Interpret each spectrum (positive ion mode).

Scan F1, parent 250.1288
84.0788 [11],
97.0278 [10] = C5H5O2+ (C5H15NO4 lost),
100.0741 [12],
110.0700 [15],
114.0541 [11] = C5H8NO2+ (C5H12O4 lost),
124.0771 [10],
129.1020 [9],
131.0567 [23],
136.0758 [10] = C8H10NO+ (C2H10O5 lost),
137.0457 [20],
142.0854 [15] = C7H12NO2+ (C3H8O4 lost),
150.0914 [21] = C9H12NO+ (CH8O5 lost),
168.1015 [46] = C9H14NO2+ (CH6O4 lost),
178.0849 [18],
186.1118 [100] = C9H16NO3+ (CH2O2 + H2O lost),
196.0990 [28],
214.1070 [37] = C10H16NO4+ (2 H2O lost),
232.1182 [38] = C10H18NO5+ (H2O lost)
Best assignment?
C10H20NO6+; most likely C10H19NO6 as [M+H]+. No structure assigned. This scan alone may not settle the call. (p = 0.92). tR 18 s.
Structure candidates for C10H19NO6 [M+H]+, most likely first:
  O=C(O)CCCCNCC1(O)OCC(O)C1O: 13%
  O=C(O)CCCCNCC(=O)C(O)C(O)CO (in silico): 7%
  not listed: 80%

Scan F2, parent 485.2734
70.0658 [10] = C4H8N+,
72.0796 [6],
127.0856 [21],
129.1021 [18] = C6H13N2O+,
155.0810 [71] = C7H11N2O2+,
156.0842 [6],
157.0978 [13] = C7H13N2O2+,
175.1072 [8] = C7H15N2O3+,
212.1006 [11],
213.1068 [6],
226.1524 [5],
232.1302 [18],
242.1144 [6] = C10H16N3O4+,
254.1506 [27] = C12H20N3O3+,
255.1515 [6],
283.1775 [6],
329.1806 [100],
330.1856 [20]
Which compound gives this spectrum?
C21H37N6O7+; most likely C21H36N6O7 as [M+H]+. No structure assigned. (p = 0.80). tR 154 s.

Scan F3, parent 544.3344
86.0962 [11] = C5H12N+,
116.0707 [8] = C5H10NO2+,
129.1038 [8],
136.0741 [10],
143.1193 [8],
199.1084 [13] = C9H15N2O3+,
199.1806 [30] = C11H23N2O+,
214.1186 [10] = C9H16N3O3+,
215.1386 [11] = C10H19N2O3+,
217.1189 [100] = C9H17N2O4+,
218.1196 [7],
225.1232 [20] = C11H17N2O3+,
227.1777 [18],
299.2050 [17],
318.1676 [16],
319.1742 [7] = C15H27O7+,
328.2196 [7] = C11H30N5O6+,
329.1795 [6]
Which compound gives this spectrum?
Best ion formula, uncertain: C25H46N5O8+. (p = 0.70). tR 168 s.
Structure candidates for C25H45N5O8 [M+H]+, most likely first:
  CCC(C)C(NC(=O)C(N)CC(C)C)C(=O)NC(C(=O)N1CCCC1C(=O)NC(C(=O)O)C(C)O)C(C)O (in silico): 9%
  CCC(C)C(N)C(=O)NC(CC(C)C)C(=O)NC(C(=O)N1CCCC1C(=O)NC(C(=O)O)C(C)O)C(C)O (in silico): 6%
  not listed: 85%

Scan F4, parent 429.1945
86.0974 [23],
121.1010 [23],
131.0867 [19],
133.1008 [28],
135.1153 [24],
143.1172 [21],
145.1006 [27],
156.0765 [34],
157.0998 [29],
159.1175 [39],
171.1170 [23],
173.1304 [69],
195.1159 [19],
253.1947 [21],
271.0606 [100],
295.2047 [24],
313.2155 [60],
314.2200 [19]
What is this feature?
By mass alone: 171.1170 C13H15+, 156.0765 C6H10N3O2+, 145.1006 C11H13+, 133.1008 C10H13+, 121.1010 C9H13+. Formula: undetermined. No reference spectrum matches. tR 201 s.

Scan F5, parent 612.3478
70.0655 [22] = C4H8N+,
86.0958 [17] = C5H12N+,
110.0706 [64] = C5H8N3+,
120.0809 [26] = C8H10N+,
129.1014 [23] = C6H13N2O+,
136.0746 [27] = C6H8N4+•,
147.1141 [18],
166.0592 [15],
209.1395 [50] = C10H17N4O+,
229.1546 [37] = C11H21N2O3+,
235.1201 [25] = C13H17NO3+•,
237.1268 [100] = C17H17O+,
238.1290 [21],
265.1185 [34] = C13H17N2O4+,
366.1930 [48] = C20H24N5O2+,
376.2238 [25],
384.1991 [27] = C15H26N7O5+,
589.3356 [19]
What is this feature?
C31H46N7O6+; most likely C31H45N7O6 as [M+H]+. No structure assigned. This scan alone may not settle the call. (p = 0.79). tR 201 s.

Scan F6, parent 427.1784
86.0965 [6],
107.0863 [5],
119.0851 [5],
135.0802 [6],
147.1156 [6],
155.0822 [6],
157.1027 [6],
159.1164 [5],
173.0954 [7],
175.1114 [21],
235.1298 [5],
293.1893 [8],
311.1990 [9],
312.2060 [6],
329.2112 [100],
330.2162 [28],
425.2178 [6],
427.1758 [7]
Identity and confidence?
By mass alone: 159.1164 C12H15+, 135.0802 C9H11O+, 86.0965 C5H12N+. Formula: undetermined. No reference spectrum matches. tR 210 s.

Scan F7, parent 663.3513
70.0658 [6] = C4H8N+,
136.0755 [18] = C8H10NO+,
157.0971 [5] = C7H13N2O2+,
167.0829 [6],
171.1496 [11] = C9H19N2O+,
185.0913 [6] = C8H13N2O3+,
199.1448 [21] = C10H19N2O2+,
205.0988 [15],
215.1424 [7] = C15H19O+,
233.1304 [6],
263.1375 [16],
274.1255 [6],
302.1502 [100] = C16H20N3O3+,
303.1555 [23],
415.2537 [18] = C19H35N4O6+,
465.2137 [18] = C25H29N4O5+ (C10H18N2O2 lost),
622.0307 [16],
646.2454 [7]
Identity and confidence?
Likely Tynorphin, CC(C)C(N)C(=O)NC(C(=O)NC(Cc1ccc(O)cc1)C(=O)N1CCCC1C(=O)NC(Cc1c[nH]c2ccccc12)C(=O)O)C(C)C or a close isomer (C35H46N6O7, [M+H]+). Likely class: Polypeptides. (p = 0.72). tR 222 s.
Structure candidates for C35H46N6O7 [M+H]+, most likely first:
  Tynorphin, CC(C)C(N)C(=O)NC(C(=O)NC(Cc1ccc(O)cc1)C(=O)N1CCCC1C(=O)NC(Cc1c[nH]c2ccccc12)C(=O)O)C(C)C: 72%
  not listed: 28%

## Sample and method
Species: Acinonyx jubatus
Acquired on: maXis
Preparation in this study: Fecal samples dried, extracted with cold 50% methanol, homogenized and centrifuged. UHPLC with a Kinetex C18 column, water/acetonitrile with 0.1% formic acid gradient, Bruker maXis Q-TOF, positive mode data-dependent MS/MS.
Sample metadata: method: C18 UHPLC, maXis Q-TOF, positive mode; extract: 50% methanol; material: feces; treatment: beef-only diet
Title: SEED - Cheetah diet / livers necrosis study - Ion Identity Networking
Tags: cheetah, liver, diet, food, fecal
Accession: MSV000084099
